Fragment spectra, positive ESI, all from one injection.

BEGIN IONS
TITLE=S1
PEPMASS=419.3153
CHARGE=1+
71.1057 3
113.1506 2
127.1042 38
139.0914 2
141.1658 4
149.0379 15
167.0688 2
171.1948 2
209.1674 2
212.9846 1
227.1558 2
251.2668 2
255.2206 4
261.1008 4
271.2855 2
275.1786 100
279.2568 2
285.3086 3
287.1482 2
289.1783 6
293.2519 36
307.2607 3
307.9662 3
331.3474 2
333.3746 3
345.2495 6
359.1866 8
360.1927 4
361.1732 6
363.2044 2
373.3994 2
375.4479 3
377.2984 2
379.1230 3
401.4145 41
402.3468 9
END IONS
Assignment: Best ion formula, uncertain: C26H43O4+. A better scan would help confirm this. Some main peaks are unassigned, so the spectrum may be mixed. It comes off at 4793 s.

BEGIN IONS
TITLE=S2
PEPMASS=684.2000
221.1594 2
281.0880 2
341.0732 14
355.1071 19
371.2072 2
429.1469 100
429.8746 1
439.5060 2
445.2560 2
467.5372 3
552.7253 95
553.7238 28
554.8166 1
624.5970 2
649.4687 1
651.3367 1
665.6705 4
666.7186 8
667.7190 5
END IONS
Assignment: Reads as siloxane background ion. A better scan would help confirm this. Confidence 0.93. It comes off at 4818 s.

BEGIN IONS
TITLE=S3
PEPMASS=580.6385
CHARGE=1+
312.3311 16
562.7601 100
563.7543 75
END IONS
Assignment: Reads as inorganic or metal-containing ion. A better scan would help confirm this. Confidence 0.78. It comes off at 4822 s.

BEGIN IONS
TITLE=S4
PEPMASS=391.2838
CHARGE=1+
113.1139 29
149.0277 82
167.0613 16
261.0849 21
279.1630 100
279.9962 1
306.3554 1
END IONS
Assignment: C24H39O4+; most likely C24H38O4 as [M+H]+. No structure assigned. Some main peaks are unassigned, so the spectrum may be mixed. It comes off at 4803 s.

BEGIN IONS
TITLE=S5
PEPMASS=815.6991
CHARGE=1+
183.0788 1
184.0444 100
185.1037 2
547.5752 1
609.4285 2
628.6843 1
630.6842 8 C44H88N+
674.7775 2
685.6687 2
687.3856 1
691.6499 1
699.6093 2
727.7480 1
730.7789 1
742.0698 1
755.7340 8
756.8167 2
757.7804 2
771.7671 2
772.8677 1
780.0568 3
784.9108 2
797.8013 51
798.7457 4
END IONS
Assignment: Best ion formula, uncertain: C47H96N2O6P+. A better scan would help confirm this. Confidence 0.80. It comes off at 4797 s.

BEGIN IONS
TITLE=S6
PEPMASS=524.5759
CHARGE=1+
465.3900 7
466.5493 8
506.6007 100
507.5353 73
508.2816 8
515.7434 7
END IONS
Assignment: Best ion formula, uncertain: C35H74NO+. A better scan would help confirm this. It comes off at 4816 s.

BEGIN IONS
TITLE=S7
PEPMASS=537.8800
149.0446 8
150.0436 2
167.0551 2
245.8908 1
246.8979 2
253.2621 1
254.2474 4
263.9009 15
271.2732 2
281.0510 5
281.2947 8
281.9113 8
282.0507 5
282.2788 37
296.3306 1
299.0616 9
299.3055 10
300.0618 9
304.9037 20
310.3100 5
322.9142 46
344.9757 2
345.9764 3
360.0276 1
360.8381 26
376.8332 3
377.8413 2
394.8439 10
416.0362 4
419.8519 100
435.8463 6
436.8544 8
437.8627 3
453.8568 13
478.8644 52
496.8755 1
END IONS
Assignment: Reads as inorganic or metal-containing ion. Confidence 0.80. It comes off at 4799 s.

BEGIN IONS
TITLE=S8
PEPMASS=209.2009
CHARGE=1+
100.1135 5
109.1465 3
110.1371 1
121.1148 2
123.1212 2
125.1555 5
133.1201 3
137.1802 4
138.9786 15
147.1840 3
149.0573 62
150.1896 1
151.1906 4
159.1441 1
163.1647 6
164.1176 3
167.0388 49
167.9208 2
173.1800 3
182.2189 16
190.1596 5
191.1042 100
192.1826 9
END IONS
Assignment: The ion is C13H25N2+. A better scan would help confirm this. Some main peaks are unassigned, so the spectrum may be mixed. It comes off at 4807 s.

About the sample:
Organism or sample type: Homo sapiens
Instrument: LTQ Orbitrap Velos
Study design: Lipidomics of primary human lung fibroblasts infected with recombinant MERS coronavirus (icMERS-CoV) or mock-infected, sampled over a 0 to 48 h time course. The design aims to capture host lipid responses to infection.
Treatment: icMERS-CoV infection
Time: 24 h
Material: primary lung fibroblasts
Method: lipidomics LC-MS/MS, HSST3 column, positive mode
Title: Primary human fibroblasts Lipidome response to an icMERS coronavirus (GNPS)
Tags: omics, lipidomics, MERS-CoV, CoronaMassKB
